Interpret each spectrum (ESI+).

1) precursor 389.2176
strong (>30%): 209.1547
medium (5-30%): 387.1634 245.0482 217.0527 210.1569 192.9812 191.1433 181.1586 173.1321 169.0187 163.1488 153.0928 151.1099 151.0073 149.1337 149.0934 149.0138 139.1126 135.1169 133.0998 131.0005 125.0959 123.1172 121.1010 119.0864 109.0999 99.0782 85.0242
Composition C19H33O8+; not identified further. A better scan would help confirm this. Eluted at 3.1 min.

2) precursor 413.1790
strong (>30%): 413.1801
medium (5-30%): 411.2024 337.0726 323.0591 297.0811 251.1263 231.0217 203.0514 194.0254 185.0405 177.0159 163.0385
Likely formula C18H30O9 ([M+Na]+, ion C18H30NaO9+). A better scan would help confirm this. Eluted at 3.1 min.
Assigned peaks: 163.0385: C9H7O3+ | 177.0159: C7H6NaO4+ | 203.0514: C6H12NaO6+ | 251.1263: C12H20NaO4+ | 413.1801: precursor

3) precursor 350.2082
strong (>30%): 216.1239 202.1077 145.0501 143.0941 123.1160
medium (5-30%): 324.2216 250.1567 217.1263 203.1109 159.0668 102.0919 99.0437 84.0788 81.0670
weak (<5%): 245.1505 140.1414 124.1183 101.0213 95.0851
Ranked ion formulas (unconfirmed): C18H28N3O4+, score 0.29. By mass alone: 123.1160 C9H15+, 102.0919 C5H12NO+. Eluted at 3.2 min.

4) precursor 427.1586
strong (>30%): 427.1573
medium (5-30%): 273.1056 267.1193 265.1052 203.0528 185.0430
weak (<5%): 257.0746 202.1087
Best ion formula, uncertain: C18H28NaO10+. Eluted at 3.2 min.
Assigned peaks: 185.0430: C6H10NaO5+ | 203.0528: C6H12NaO6+ | 265.1052: C12H18NaO5+ | 267.1193: C12H20NaO5+ | 427.1573: precursor

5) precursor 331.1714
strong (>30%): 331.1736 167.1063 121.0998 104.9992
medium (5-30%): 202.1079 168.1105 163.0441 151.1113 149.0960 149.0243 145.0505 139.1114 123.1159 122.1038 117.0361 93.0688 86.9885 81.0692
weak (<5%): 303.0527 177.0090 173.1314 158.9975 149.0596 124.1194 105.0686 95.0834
Likely formula C14H28O7 ([M+Na]+, ion C14H28NaO7+). Another ion of the same compound would help confirm this. Eluted at 3.3 min.
Assigned peaks: 81.0692: C6H9+ | 93.0688: C7H9+ | 123.1159: C9H15+ | 139.1114: C9H15O+ | 149.0596: C9H9O2+ | 149.0960: C10H13O+ | 151.1113: C10H15O+ | 167.1063: C10H15O2+ | 173.1314: C13H17+ | 331.1736: precursor

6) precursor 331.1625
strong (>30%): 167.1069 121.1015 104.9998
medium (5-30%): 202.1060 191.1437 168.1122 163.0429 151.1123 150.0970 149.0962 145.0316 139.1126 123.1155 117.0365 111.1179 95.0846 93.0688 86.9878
By mass alone: 151.1123 C10H15O+, 149.0962 C10H13O+, 139.1126 C9H15O+, 121.1015 C9H13+, 95.0846 C7H11+. Eluted at 3.3 min.

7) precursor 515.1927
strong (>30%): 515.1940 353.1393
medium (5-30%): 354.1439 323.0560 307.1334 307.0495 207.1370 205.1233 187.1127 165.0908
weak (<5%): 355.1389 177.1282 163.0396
Best ion formula, uncertain: C22H36NaO10S+. Eluted at 3.3 min.
Assigned peaks: 163.0396: C9H7O3+ | 165.0908: C10H13O2+ | 177.1282: C12H17O+ | 205.1233: C13H17O2+ | 207.1370: C13H19O2+ | 307.0495: C11H15O8S+ | 307.1334: C15H24NaO3S+ | 323.0560: C13H16NaO6S+ | 353.1393: C16H26NaO5S+ | 355.1389: C17H23O8+ | 515.1940: precursor

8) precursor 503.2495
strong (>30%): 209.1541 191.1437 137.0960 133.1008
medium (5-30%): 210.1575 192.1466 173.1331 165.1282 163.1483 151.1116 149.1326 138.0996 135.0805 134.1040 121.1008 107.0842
[M+H]+ of C24H38O11; a weak lead is CC1=C(C=CC(C)OC2OC(COC3OCC(O)C(O)C3O)C(O)C(O)C2O)C(C)(C)CC(=O)C1 or something close to it. Likely class: Fatty Acyls. Eluted at 3.4 min.
Ranked candidates for C24H38O11 [M+H]+: CC1=C(C=CC(C)OC2OC(COC3OCC(O)C(O)C3O)C(O)C(O)C2O)C(C)(C)CC(=O)C1: 0.25 | CC1=CC(=O)CC(C)(C)C1C=CC(C)OC1OC(COC2OC(CO)C(O)C2O)C(O)C(O)C1O: 0.07 | CC1=C(C=CC(C)OC2OC(CO)C(O)C(O)C2OC2OCC(O)(CO)C2O)C(C)(C)CC(=O)C1: 0.05 | 3-Oxo-alpha-ionol 9-[apiosyl-(1->6)-glucoside], CC1=CC(=O)CC(C)(C)C1C=CC(C)OC1OC(COC2OCC(O)(CO)C2O)C(O)C(O)C1O: 0.03 | none of these: 0.60
Assigned peaks: 121.1008: C9H13+ | 133.1008: C10H13+ | 135.0805: C9H11O+ | 137.0960: C9H13O+ | 149.1326: C11H17+ | 151.1116: C10H15O+ | 163.1483: C12H19+ | 165.1282: C11H17O+ | 173.1331: C13H17+ | 191.1437: C13H19O+ | 209.1541: C13H21O2+

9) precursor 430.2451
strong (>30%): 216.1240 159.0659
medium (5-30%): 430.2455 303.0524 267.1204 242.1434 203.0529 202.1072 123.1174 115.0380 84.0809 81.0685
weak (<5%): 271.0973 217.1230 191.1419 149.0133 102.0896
Likely COC(=O)CCC(=O)OCCN1C(C)(C)CC(OC(=O)CCC(=O)OC)CC1(C)C (C21H35NO8, [M+H]+). Eluted at 3.4 min.
Ranked candidates for C21H35NO8 [M+H]+: COC(=O)CCC(=O)OCCN1C(C)(C)CC(OC(=O)CCC(=O)OC)CC1(C)C: 0.75 | none of these: 0.25
Assigned peaks: 84.0809: C5H10N+ tetrahydropyridinium (piperidine type) | 115.0380: C5H7O3+ (piece *C(=O)CCC(=O)OC) | 123.1174: C9H15+ | 159.0659: C7H11O4+ (piece *CCOC(=O)CCC(=O)OC) | 191.1419: C13H19O+ | 202.1072: C9H16NO4+ | 216.1240: C10H18NO4+ | 217.1230: C14H17O2+ | 430.2455: precursor

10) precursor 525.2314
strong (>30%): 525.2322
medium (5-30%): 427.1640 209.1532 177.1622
Likely formula C24H38O11 ([M+Na]+, ion C24H38NaO11+). A better scan would help confirm this. Eluted at 3.4 min.
Ranked candidates for C24H38O11 [M+Na]+: CC(=O)C=CC1=C(C)CC(OC2OC(COC3OCC(O)(CO)C3O)C(O)C(O)C2O)CC1(C)C: 0.09 | Eriojaposide A, CC1=CC(=O)CC(C)(C)C1C=CC(C)OC1OC(COC2OCC(O)C(O)C2O)C(O)C(O)C1O: 0.08 | CC(=O)C=CC1=C(C)C(OC2OC(COC3OC(CO)C(O)C3O)C(O)C(O)C2O)CCC1(C)C: 0.03 | none of these: 0.80
Assigned peaks: 209.1532: C13H21O2+ | 525.2322: precursor

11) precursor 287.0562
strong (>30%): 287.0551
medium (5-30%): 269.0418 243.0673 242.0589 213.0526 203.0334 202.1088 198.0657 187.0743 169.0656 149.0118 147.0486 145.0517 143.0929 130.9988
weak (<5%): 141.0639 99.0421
Composition C15H11O6+; not identified further. A better scan would help confirm this. Eluted at 3.4 min.

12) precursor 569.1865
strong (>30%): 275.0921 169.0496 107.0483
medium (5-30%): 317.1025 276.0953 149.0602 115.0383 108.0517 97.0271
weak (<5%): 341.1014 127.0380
Likely formula C26H32O14 ([M+H]+, ion C26H33O14+). Likely class: Flavonoids. Eluted at 3.5 min.
Ranked candidates for C26H32O14 [M+H]+: O=C(CCc1ccc(O)cc1)c1c(O)cc(O)cc1OC1OC(COC2OCC(O)C(O)C2O)C(O)C(O)C1O: 0.30 | Phloretin xylosyl-galactoside, O=C(CCc1ccc(O)cc1)c1c(O)cc(O)cc1OC1OC(CO)C(O)C(O)C1OC1OC(CO)C(O)C1O: 0.04 | none of these: 0.66
Assigned peaks: 107.0483: C7H7O+ | 115.0383: C5H7O3+ | 127.0380: C6H7O3+ | 149.0602: C9H9O2+ | 169.0496: C8H9O4+ | 275.0921: C15H15O5+ | 317.1025: C17H17O6+ | 341.1014: C19H17O6+

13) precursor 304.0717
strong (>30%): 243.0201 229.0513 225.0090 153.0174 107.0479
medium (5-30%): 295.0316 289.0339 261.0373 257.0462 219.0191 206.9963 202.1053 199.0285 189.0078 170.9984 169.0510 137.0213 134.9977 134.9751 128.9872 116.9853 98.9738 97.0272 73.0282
Reads as calcium adduct ion (CaC10H18NO7+). Eluted at 3.5 min.

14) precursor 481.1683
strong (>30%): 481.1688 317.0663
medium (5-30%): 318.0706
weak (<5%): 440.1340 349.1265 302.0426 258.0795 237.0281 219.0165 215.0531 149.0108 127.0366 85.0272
Composition C21H30NaO11+; not identified further. A better scan would help confirm this. Eluted at 3.5 min.

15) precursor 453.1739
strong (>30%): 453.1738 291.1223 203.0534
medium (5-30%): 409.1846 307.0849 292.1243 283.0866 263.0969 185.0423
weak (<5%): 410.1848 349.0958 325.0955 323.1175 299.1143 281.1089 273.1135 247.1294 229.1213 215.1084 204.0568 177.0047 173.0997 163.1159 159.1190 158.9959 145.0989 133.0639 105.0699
Likely formula C20H30O10 ([M+Na]+, ion C20H30NaO10+). Eluted at 3.6 min.
Assigned peaks: 105.0699: C8H9+ | 133.0639: C9H9O+ | 185.0423: C6H10NaO5+ | 203.0534: C6H12NaO6+ | 229.1213: C15H17O2+ | 247.1294: C13H20NaO3+ | 291.1223: C16H19O5+ | 409.1846: C19H30NaO8+ loss of CO2 | 453.1738: precursor

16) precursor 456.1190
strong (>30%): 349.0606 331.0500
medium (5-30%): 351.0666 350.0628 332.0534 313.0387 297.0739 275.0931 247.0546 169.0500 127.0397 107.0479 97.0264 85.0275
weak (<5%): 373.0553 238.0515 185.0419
By mass alone: 127.0397 C6H7O3+, 85.0275 C4H5O2+. Eluted at 3.6 min.

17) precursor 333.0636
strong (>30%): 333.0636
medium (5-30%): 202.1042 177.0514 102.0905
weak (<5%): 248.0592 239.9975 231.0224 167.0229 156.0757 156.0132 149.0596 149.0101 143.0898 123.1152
Likely Sulfadimethoxine, COc1cc(NS(=O)(=O)c2ccc(N)cc2)nc(OC)n1 (C12H14N4O4S, [M+Na]+). Another ion of the same compound would help confirm this. Eluted at 3.9 min.
Assigned peaks: 149.0596: C9H9O2+ | 177.0514: C8H10NaO3+ | 231.0224: C11H7N2O2S+ | 248.0592: C10H13N2NaO2S+• | 333.0636: precursor

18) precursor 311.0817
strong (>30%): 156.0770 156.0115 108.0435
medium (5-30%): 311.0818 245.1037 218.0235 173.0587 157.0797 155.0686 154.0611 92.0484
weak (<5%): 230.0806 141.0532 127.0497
Likely Sulfadimethoxine, COc1cc(NS(=O)(=O)c2ccc(N)cc2)nc(OC)n1 (C12H14N4O4S, [M+H]+). Likely class: Benzene and substituted derivatives. Eluted at 3.9 min.
Ranked candidates for C12H14N4O4S [M+H]+: Sulfadimethoxine, COc1cc(NS(=O)(=O)c2ccc(N)cc2)nc(OC)n1: 0.79 | sulphamoprine, COc1cc(OC)nc(NS(=O)(=O)c2ccc(N)cc2)n1: 0.09 | Sulfadoxine, COc1ncnc(NS(=O)(=O)c2ccc(N)cc2)c1OC: 0.05 | none of these: 0.07
Assigned peaks: 108.0435: C6H6NO+ | 127.0497: C5H7N2O2+ | 154.0611: C6H8N3O2+ (piece *Nc1cc(OC)nc(OC)n1) | 156.0115: C6H6NO2S+ (piece *S(=O)(=O)c1ccc(N)cc1) | 156.0770: C6H10N3O2+ (piece *Nc1cc(OC)nc(OC)n1) | 218.0235: C6H8N3O4S+ (piece *S(=O)(=O)Nc1cc(OC)nc(OC)n1) | 245.1037: C12H13N4O2+ loss of H2O2S | 311.0818: precursor

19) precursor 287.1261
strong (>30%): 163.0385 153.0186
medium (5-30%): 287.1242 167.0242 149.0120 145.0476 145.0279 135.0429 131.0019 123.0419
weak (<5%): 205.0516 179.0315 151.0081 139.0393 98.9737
Reads as calcium adduct ion (CaC9H24N2O4Na+). Eluted at 3.9 min.

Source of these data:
Source given for the study: food metagenome
Instrument: maXis
Preparation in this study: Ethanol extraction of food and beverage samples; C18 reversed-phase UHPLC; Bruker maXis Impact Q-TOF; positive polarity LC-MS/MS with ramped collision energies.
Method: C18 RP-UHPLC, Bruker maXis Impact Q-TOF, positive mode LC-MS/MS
Material: food and beverage
Extract: ethanol
Study: Global Foodomics dataset 3500
MassIVE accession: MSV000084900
